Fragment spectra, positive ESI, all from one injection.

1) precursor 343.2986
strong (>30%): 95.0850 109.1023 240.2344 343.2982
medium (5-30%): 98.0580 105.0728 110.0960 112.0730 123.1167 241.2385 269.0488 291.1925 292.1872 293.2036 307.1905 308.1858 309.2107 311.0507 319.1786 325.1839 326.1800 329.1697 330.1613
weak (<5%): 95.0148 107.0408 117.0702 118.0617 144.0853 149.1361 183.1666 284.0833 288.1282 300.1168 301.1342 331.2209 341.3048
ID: Ion formula C19H39N2O3+; adduct and structure open. RT = 16.0 min

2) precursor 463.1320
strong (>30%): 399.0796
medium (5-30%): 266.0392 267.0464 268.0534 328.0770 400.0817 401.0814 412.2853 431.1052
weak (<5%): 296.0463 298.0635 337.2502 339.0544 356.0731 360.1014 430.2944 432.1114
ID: Candidate ion formulas, none certain: C20H23N4O7S+ (88% of fragment height). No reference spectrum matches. RT = 14.4 min

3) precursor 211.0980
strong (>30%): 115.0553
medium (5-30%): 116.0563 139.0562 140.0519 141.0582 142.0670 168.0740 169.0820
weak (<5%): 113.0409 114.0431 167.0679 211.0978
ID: Candidate ion formulas, none certain: C11H15O4+ (23% of fragment height). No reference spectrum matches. RT = 16.3 min

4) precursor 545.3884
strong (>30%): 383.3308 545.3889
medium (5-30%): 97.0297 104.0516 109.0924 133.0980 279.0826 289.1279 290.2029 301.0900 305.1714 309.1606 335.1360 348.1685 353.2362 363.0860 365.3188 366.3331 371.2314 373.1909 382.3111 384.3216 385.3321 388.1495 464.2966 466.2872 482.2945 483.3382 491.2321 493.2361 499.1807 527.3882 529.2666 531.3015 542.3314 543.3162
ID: Tentative composition C33H53O6+. RT = 16.1 min.
Annotated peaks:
- 545.3889 = C33H53O6+ precursor
- 385.3321 = C23H45O4+
- 383.3308 = C27H43O+
- 365.3188 = C27H41+
- 97.0297 = C5H5O2+

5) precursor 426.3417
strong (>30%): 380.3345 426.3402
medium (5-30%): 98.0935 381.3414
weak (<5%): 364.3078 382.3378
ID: Tentative composition C28H44NO2+. RT = 16.2 min.
Annotated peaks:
- 426.3402 = C28H44NO2+ precursor
- 381.3414 = C27H43N+•
- 380.3345 = C27H42N+ (CH2O2 lost)

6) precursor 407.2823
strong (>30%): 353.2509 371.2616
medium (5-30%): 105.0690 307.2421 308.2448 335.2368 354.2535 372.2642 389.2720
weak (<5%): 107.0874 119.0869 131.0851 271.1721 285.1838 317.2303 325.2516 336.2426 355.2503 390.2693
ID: Ion formula C24H39O5+; adduct and structure open. RT = 15.1 min

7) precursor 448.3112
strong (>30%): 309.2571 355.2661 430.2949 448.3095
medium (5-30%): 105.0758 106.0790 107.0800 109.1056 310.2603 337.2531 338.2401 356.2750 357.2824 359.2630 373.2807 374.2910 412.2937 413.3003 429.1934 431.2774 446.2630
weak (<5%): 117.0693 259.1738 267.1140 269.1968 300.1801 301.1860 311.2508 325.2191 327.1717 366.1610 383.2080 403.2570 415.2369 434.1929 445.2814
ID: Ion C26H42NO5+, likely [M+H]+ of C26H41NO5; structure open. Likely class: Steroids and steroid derivatives. RT = 15.8 min.
Annotated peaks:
- 448.3095 = C26H42NO5+ precursor
- 431.2774 = C26H39O5+ (NH3 lost)
- 430.2949 = C26H40NO4+ (H2O lost)
- 355.2661 = C24H35O2+ (C2H7NO3 lost)
- 337.2531 = C24H33O+
- 309.2571 = C23H33+
- 300.1801 = C15H26NO5+
- 117.0693 = C9H9+

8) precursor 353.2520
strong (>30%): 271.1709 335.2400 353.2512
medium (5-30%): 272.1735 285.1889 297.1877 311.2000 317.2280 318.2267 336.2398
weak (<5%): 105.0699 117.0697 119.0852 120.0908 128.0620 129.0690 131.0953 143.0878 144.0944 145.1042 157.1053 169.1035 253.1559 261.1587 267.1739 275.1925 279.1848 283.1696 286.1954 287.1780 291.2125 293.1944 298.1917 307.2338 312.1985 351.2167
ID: Precursor loses H2O to 335.2400, 2 H2O to 317.2280, C4H8 to 297.1877. Fragments with one fitting formula: 119.0852 C9H11+, 105.0699 C8H9+. No formula scored well. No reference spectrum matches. RT = 15.0 min

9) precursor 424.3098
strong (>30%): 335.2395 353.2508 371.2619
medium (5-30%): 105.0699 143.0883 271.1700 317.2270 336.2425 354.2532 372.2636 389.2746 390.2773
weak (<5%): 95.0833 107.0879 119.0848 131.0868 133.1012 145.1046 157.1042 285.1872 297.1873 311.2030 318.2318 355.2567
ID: Ion formula C24H42NO5+; adduct and structure open. Another ion of the same compound would help confirm this. RT = 15.0 min

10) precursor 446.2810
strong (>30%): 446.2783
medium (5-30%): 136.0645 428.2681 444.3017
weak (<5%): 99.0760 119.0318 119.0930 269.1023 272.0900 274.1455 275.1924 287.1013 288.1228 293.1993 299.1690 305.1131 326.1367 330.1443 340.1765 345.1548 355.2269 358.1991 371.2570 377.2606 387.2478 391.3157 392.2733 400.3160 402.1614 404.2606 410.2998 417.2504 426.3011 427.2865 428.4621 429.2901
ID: Precursor loses H2O to 428.2681, HCl to 410.2998. No formula scored well. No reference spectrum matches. RT = 14.9 min

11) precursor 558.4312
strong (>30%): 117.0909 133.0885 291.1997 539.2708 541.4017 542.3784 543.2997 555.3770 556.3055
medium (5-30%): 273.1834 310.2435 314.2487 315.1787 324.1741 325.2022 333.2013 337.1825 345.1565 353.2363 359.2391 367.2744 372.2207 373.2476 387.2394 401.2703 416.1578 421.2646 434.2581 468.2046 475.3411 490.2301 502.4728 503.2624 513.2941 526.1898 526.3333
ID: Tentative composition C33H56N3O4+. Some main peaks are unassigned, so the spectrum may be mixed. RT = 17.2 min

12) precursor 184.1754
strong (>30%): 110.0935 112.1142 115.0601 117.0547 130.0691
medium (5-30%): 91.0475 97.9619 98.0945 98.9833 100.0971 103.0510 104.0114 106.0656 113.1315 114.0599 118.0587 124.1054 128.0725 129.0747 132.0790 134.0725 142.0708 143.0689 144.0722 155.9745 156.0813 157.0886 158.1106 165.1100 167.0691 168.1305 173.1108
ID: No formula scored well. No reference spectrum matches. RT = 15.6 min

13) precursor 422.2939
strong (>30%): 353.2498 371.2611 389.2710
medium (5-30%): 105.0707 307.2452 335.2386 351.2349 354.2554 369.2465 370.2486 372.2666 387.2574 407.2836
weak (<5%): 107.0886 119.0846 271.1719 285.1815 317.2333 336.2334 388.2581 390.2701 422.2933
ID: Ion C24H40NO5+, likely [M+NH4]+ of C24H36O5; structure open. RT = 15.2 min

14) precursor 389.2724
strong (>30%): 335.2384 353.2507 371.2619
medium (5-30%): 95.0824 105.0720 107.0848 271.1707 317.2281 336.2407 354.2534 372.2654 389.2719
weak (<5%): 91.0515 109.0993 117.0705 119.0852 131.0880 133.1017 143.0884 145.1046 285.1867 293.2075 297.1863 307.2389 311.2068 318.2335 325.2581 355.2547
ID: Ion formula C24H37O4+; adduct and structure open. Another ion of the same compound would help confirm this. RT = 15.0 min

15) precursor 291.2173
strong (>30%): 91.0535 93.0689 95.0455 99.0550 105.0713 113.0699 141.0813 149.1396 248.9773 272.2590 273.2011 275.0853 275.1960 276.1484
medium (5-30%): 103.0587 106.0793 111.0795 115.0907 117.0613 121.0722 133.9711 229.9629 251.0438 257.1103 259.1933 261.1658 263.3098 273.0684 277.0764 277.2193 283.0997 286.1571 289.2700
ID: Fragments with one fitting formula: 149.1396 C5H17N4O+, 99.0550 C4H7N2O+. No formula scored well. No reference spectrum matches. RT = 15.4 min

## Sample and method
Acquired on: micrOTOF-Q II
Preparation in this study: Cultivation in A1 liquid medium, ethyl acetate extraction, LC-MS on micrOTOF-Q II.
Study design: Marine bacterial isolates were grown in A1 liquid medium and extracted with ethyl acetate for molecular networking. The runs cover different isolates plus a medium control.
Sample metadata: run type: medium control; extract: ethyl acetate; material: culture extract; medium: A1 liquid medium
Dataset: Dataset Creation from GNPS Molcular Networking - LOTE03
Keywords: Marine, Bacteria
Accession: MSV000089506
